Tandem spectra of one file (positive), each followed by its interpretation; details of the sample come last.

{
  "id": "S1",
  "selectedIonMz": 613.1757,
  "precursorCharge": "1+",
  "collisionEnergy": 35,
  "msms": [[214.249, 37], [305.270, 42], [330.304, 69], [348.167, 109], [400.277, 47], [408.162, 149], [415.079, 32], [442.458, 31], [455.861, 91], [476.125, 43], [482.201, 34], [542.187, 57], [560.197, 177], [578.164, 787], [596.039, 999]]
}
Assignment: Tentative composition C27H33O16+. This scan alone may not settle the call. Some main peaks are unassigned, so the spectrum may be mixed. Eluted at 2068 s.

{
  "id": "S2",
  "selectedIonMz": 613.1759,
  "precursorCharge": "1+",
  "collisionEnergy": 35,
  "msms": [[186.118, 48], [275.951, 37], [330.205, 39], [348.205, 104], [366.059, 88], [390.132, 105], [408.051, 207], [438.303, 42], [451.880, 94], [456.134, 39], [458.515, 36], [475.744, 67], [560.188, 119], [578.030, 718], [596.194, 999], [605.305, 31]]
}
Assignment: Tentative composition C27H33O16+. This scan alone may not settle the call. Some main peaks are unassigned, so the spectrum may be mixed. Eluted at 2066 s.

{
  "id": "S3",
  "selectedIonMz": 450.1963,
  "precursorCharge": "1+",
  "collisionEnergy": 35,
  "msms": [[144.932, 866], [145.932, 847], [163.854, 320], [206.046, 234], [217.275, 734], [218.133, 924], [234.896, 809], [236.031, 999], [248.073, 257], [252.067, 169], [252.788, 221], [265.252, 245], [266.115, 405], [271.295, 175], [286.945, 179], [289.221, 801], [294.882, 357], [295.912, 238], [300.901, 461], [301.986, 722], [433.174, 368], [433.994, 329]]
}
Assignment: Composition C19H32NO11+; not identified further. This scan alone may not settle the call. Some main peaks are unassigned, so the spectrum may be mixed. Eluted at 2042 s.

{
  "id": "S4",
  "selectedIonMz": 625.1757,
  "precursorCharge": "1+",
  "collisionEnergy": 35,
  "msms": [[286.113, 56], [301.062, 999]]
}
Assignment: Tentative composition C28H33O16+. This scan alone may not settle the call. Eluted at 2078 s.

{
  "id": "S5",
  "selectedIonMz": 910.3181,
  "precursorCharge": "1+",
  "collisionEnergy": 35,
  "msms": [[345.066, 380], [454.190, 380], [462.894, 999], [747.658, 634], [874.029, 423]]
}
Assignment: Composition C38H56NO24+; not identified further. Another ion of the same compound would help confirm this. Some main peaks are unassigned, so the spectrum may be mixed. Eluted at 2077 s.

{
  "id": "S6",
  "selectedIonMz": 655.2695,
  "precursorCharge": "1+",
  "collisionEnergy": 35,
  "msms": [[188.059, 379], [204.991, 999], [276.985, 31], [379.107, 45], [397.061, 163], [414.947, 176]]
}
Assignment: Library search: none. Ranked ion formulas (unconfirmed): C28H44N2NaO14+ (score 0.08, explains 81%). Eluted at 2050 s.

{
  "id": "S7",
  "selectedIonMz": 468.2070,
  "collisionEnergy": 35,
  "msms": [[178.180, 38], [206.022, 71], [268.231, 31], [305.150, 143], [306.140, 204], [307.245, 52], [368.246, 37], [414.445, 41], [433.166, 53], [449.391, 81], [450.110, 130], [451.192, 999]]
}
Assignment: Tentative composition C19H34NO12+. Another ion of the same compound would help confirm this. Some main peaks are unassigned, so the spectrum may be mixed. Eluted at 2052 s.

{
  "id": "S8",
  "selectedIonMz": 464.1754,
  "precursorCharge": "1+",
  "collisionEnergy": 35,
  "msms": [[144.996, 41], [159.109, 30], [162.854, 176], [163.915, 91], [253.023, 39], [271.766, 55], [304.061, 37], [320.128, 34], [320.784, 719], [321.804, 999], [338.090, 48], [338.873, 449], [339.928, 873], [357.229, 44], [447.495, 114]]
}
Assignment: Composition C19H30NO12+; not identified further. This scan alone may not settle the call. Some main peaks are unassigned, so the spectrum may be mixed. Eluted at 2075 s.

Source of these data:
Listed for the study as a whole: Petroselinum crispum, blank sample
Mass spectrometer: LTQ-FT (Thermo Fisher Scientific)
This injection: treatment: greenhouse grown, 34S labeled; organism: Petroselinum crispum; cultivar: Paramount
Title: LC-MS analysis of parsley
Repository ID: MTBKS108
